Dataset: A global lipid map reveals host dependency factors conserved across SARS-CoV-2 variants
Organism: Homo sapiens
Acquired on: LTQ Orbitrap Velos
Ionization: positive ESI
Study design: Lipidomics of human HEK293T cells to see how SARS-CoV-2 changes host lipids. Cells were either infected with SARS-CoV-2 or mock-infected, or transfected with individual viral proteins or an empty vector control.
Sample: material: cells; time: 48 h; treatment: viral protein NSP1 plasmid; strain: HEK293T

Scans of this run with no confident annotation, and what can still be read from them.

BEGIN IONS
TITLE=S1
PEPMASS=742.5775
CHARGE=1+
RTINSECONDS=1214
184.098 61 C9H14NO3+
502.404 6 C28H57NO4P+
601.582 100 C40H75NO2+•
682.611 27
683.593 17
END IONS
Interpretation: Probably PC O-34:3, C42H80NO7P, as [M+H]+.

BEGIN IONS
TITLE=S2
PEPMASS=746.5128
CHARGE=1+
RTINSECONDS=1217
95.086 7 C7H11+
120.967 48
145.998 12 C2H6NNaO3P+
164.009 75 C2H8NNaO4P+
184.074 100
185.078 8
279.269 26 C19H35O+
417.239 8 C19H39NaO6P+
463.224 32 C23H37NaO6P+
583.511 15
605.493 70 C39H66NaO3+ (C2H8NO4P lost)
623.504 9
703.470 94 C39H69NaO7P+ (C2H5N lost)
746.510 10 C41H74NNaO7P+ precursor
END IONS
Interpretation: Best ion formula, uncertain: C41H74NNaO7P+. This scan alone may not settle the call.

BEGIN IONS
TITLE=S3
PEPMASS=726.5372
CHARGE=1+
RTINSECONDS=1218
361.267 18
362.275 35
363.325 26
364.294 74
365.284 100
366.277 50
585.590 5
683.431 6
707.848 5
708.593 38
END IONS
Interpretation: Best ion formula, uncertain: C41H75NO7P+. What was isolated is the M+2 isotope of that ion.

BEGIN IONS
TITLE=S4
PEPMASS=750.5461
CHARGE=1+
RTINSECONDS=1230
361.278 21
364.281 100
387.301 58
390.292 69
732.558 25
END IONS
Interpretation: The ion is C43H77NO7P+. This scan alone may not settle the call.

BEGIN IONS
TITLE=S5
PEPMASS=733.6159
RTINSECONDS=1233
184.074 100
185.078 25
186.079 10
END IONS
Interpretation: Best ion formula, uncertain: C41H84N2O6P+. What was isolated is the M+2 isotope of that ion.

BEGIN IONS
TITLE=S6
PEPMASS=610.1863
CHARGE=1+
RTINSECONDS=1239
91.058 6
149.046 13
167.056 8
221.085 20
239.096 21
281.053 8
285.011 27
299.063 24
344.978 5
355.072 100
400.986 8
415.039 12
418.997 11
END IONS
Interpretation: Likely siloxane background ion.

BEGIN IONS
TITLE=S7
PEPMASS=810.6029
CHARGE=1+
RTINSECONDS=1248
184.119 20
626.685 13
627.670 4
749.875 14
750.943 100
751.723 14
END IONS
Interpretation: Best ion formula, uncertain: C46H85NO8P+. Some main peaks are unassigned, so the spectrum may be mixed.

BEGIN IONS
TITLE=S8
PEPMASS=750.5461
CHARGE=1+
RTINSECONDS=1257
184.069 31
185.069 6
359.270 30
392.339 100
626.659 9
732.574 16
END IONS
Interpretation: Best ion formula, uncertain: C43H77NO7P+.

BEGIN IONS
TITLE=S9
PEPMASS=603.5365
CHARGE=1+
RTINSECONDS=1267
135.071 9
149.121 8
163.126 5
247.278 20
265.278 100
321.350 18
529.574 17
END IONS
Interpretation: The ion is C39H71O4+. This scan alone may not settle the call. Some main peaks are unassigned, so the spectrum may be mixed.

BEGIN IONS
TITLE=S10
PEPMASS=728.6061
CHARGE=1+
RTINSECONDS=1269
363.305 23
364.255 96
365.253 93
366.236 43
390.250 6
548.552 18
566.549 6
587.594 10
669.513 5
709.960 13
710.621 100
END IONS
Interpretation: Best ion formula, uncertain: C42H82NO8+. This scan alone may not settle the call. Some main peaks are unassigned, so the spectrum may be mixed.

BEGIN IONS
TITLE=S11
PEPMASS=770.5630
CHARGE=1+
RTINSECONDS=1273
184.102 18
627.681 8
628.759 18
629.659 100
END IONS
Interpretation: Best ion formula, uncertain: C43H79NO8P+. What was isolated is the M+2 isotope of that ion.

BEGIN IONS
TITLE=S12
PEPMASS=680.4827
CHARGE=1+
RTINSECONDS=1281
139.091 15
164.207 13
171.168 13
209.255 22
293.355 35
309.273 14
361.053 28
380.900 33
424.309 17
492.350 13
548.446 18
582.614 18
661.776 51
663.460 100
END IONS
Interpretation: The ion is C42H67NO4P+. Another ion of the same compound would help confirm this.

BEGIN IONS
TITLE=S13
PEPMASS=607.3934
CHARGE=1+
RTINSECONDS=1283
439.205 20 C26H32O4P+ (C12H24 lost)
495.268 100 C30H40O4P+ (C8H16 lost)
551.331 32 C34H48O4P+ (C4H8 lost)
END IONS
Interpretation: C38H56O4P+; most likely C38H55O4P as [M+H]+. No structure assigned.
Structure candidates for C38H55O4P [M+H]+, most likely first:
CC(C)(C)c1ccc(OP(=O)(Oc2ccc(C(C)(C)C)cc2C(C)(C)C)Oc2ccc(C(C)(C)C)cc2C(C)(C)C)cc1 (in silico) 0.16
(2-tert-butylphenyl) bis(2,4-ditert-butylphenyl) phosphate, CC(C)(C)c1ccc(OP(=O)(Oc2ccccc2C(C)(C)C)Oc2ccc(C(C)(C)C)cc2C(C)(C)C)c(C(C)(C)C)c1 0.04
none of these 0.80

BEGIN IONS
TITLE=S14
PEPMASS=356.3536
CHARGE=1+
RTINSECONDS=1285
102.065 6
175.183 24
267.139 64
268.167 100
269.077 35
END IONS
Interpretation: The ion is C22H46NO2+. Some main peaks are unassigned, so the spectrum may be mixed.

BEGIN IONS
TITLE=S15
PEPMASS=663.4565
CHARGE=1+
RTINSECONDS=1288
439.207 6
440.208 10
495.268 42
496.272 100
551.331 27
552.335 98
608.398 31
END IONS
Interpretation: Likely Tris(2,4-di-tert-butylphenyl)phosphate, CC(C)(C)c1ccc(OP(=O)(Oc2ccc(C(C)(C)C)cc2C(C)(C)C)Oc2ccc(C(C)(C)C)cc2C(C)(C)C)c(C(C)(C)C)c1 (C42H63O4P, [M+H]+).

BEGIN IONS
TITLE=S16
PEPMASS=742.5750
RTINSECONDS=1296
146.982 20 C2H5NaO4P+
537.527 33 C35H69O3+
559.508 10 C35H68NaO3+ (C5H14NO4P lost)
683.502 100 C37H73NaO7P+ (C3H9N lost)
742.575 31 C40H82NNaO7P+ precursor
END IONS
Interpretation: C40H82NNaO7P+; most likely C40H82NO7P as [M+Na]+. No structure assigned.

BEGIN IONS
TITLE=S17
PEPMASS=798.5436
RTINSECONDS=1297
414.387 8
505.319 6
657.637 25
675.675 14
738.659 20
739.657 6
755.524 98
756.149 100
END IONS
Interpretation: The ion is C45H78NNaO7P+. This scan alone may not settle the call. Some main peaks are unassigned, so the spectrum may be mixed.

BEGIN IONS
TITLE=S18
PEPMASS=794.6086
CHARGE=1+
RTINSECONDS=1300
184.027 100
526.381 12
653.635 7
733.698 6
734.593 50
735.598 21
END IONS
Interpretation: Best ion formula, uncertain: C46H85NO7P+. This scan alone may not settle the call.

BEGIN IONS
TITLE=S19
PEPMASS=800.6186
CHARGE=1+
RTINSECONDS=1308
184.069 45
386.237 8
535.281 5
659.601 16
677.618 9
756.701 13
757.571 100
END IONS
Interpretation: The ion is C45H87NO8P+.

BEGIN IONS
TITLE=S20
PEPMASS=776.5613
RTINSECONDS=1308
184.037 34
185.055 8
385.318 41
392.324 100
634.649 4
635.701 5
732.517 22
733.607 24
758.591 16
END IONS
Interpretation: Best ion formula, uncertain: C45H79NO7P+. This scan alone may not settle the call. Some main peaks are unassigned, so the spectrum may be mixed.

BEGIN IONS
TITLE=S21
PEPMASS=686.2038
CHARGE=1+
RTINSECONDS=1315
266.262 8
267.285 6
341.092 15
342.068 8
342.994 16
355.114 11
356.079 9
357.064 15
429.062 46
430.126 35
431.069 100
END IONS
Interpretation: Likely siloxane background ion. This scan alone may not settle the call.

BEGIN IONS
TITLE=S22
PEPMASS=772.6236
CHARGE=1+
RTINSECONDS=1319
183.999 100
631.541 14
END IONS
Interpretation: Best ion formula, uncertain: C44H87NO7P+.

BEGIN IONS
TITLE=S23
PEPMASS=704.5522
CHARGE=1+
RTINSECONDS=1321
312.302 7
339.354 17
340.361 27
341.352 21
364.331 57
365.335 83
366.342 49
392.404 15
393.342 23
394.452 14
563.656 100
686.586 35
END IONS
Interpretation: Best ion formula, uncertain: C39H77NO7P+. What was isolated is the M+2 isotope of that ion.

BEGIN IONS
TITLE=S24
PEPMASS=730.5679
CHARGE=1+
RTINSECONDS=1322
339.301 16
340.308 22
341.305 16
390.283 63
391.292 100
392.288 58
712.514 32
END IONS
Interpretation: Best ion formula, uncertain: C41H79NO7P+. What was isolated is the M+2 isotope of that ion.

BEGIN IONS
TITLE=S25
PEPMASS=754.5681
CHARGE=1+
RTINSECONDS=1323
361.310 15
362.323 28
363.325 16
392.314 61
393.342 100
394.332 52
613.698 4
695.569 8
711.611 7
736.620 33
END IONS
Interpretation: Best ion formula, uncertain: C43H79NO7P+. What was isolated is the M+2 isotope of that ion.

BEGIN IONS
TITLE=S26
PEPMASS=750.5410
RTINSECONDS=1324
95.086 6 C7H11+
120.967 31
145.999 9 C2H6NNaO3P+
164.009 75 C2H8NNaO4P+
305.286 11 C21H37O+
412.261 6 C20H40NNaO4P+
441.240 17
587.544 31 C39H71O3+ (C2H7NNaO4P lost)
609.526 26
707.503 100 C39H73NaO7P+ (C2H5N lost)
750.545 27 C41H78NNaO7P+ precursor
END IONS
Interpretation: Tentatively the lipid PE O-36:3 (C41H78NO7P, [M+Na]+). Another ion of the same compound would help confirm this.

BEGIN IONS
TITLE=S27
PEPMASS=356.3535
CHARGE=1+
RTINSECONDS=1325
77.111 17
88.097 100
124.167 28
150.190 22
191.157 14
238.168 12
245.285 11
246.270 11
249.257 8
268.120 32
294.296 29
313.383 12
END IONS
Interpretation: Best ion formula, uncertain: C22H46NO2+. Some main peaks are unassigned, so the spectrum may be mixed.

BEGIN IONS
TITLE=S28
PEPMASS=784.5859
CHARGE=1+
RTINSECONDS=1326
146.983 100 C2H5NaO4P+
441.240 5 C21H39NaO6P+
579.538 45 C37H71O4+
601.520 53
725.514 23 C39H75NaO8P+ (C3H9N lost)
784.588 10 C42H84NNaO8P+ precursor
END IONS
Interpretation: Best ion formula, uncertain: C42H84NNaO8P+. Class: Glycerophospholipids.

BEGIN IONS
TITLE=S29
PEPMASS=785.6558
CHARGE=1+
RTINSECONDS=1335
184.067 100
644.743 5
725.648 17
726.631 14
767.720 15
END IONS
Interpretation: Best ion formula, uncertain: C45H90N2O6P+. This scan alone may not settle the call. Some main peaks are unassigned, so the spectrum may be mixed.
